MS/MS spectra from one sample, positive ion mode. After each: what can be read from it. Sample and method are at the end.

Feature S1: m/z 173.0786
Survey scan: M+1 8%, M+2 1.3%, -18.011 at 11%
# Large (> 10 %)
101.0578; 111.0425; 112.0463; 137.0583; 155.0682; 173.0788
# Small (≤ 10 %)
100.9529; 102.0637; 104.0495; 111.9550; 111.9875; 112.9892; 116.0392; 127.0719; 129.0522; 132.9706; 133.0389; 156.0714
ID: Ion formula probably C8H13O4+. Possibly formed in the source. Estimated probability 0.77. Elutes at 264 s. Collision energy 11.
Peaks: 173.0788 C8H13O4+ (precursor) | 155.0682 C8H11O3+ (loss of H2O) | 137.0583 C8H9O2+ (loss of 2 H2O) | 129.0522 C6H9O3+ (loss of C2H4O) | 111.0425 C6H7O2+ (loss of C2H6O2) | 101.0578 C5H9O2+ (loss of C3H4O2)

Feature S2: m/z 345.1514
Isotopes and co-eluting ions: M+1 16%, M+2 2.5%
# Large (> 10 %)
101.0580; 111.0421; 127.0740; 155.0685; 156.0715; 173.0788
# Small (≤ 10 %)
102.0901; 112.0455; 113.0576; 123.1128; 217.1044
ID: Ion formula probably C16H25O8+. Estimated probability 0.67. Elutes at 263 s. Collision energy 25.
Peaks: 217.1044 C10H17O5+ | 173.0788 C8H13O4+ | 155.0685 C8H11O3+ | 127.0740 C7H11O2+ | 113.0576 C6H9O2+ | 111.0421 C6H7O2+ | 101.0580 C5H9O2+

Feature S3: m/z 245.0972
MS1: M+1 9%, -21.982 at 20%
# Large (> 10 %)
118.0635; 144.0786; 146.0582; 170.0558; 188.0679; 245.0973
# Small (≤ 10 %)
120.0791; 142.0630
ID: Low-mass fragments fit 120.0791 C8H10N+. Elutes at 260 s. Collision energy 17.

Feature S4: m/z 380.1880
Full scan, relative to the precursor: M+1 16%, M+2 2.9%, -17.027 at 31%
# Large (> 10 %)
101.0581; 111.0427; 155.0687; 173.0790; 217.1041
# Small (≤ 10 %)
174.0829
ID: [M+NH4]+ of C16H26O9; best candidate, uncertain: O=C(O)CCCCC(=O)OCCOCCOC(=O)CCCCC(=O)O. Class: Carboxylic acids and derivatives. Estimated probability 0.61. Elutes at 272 s. Collision energy 28.
Structure candidates for C16H26O9 [M+NH4]+, most likely first: O=C(O)CCCCC(=O)OCCOCCOC(=O)CCCCC(=O)O: 0.61 | something else: 0.39
Peaks: 217.1041 C10H17O5+ | 173.0790 C8H13O4+ | 155.0687 C8H11O3+ | 111.0427 C6H7O2+ | 101.0581 C5H9O2+

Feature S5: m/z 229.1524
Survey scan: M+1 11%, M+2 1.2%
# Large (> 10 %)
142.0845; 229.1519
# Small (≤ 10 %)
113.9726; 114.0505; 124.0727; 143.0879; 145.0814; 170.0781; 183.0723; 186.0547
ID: [M]+ of C11H21N2O3; best candidate, uncertain: Tmap, CC(C(=O)N1CCCC1C(=O)[O-])[N+](C)(C)C. A better scan would help confirm this. Estimated probability 0.63. Elutes at 272 s. Collision energy 16.
Structure candidates for C11H20N2O3 [M]+, most likely first: Tmap, CC(C(=O)N1CCCC1C(=O)[O-])[N+](C)(C)C: 0.63 | something else: 0.37
Peaks: 229.1519 C11H21N2O3+ (precursor) | 142.0845 C7H12NO2+ (loss of C4H9NO)

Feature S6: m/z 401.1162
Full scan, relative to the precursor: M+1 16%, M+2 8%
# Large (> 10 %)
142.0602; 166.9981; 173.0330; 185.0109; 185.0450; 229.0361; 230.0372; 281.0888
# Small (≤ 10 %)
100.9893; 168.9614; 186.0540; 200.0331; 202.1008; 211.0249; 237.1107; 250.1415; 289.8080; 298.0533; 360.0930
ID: The ion is C16H26KO9+. This ion alone may not settle the call. Elutes at 273 s. Collision energy 30.

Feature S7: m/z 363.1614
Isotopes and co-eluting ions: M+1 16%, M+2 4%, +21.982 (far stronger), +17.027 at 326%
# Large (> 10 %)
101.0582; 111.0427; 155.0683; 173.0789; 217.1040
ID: [M+H]+ of C16H26O9; best candidate, uncertain: O=C(O)CCCCC(=O)OCCOCCOC(=O)CCCCC(=O)O. Class: Carboxylic acids and derivatives. Estimated probability 0.56. Elutes at 272 s. Collision energy 27.
Structure candidates for C16H26O9 [M+H]+, most likely first: O=C(O)CCCCC(=O)OCCOCCOC(=O)CCCCC(=O)O: 0.56 | something else: 0.44
Peaks: 217.1040 C10H17O5+ | 173.0789 C8H13O4+ | 155.0683 C8H11O3+ | 111.0427 C6H7O2+ | 101.0582 C5H9O2+

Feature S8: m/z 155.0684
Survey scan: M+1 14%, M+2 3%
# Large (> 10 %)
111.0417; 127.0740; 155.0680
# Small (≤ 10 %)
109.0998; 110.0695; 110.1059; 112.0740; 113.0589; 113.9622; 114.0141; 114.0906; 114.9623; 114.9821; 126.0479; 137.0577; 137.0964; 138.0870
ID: Ion formula probably C8H11O3+. Elutes at 268 s. Collision energy 10.

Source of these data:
Source: Homo sapiens
Mass spectrometer: Agilent 6550 QTOF
Sample: material: follicular fluid; method: RPLC positive mode; fertility status: Control; sample source: Follicular fluid
Project: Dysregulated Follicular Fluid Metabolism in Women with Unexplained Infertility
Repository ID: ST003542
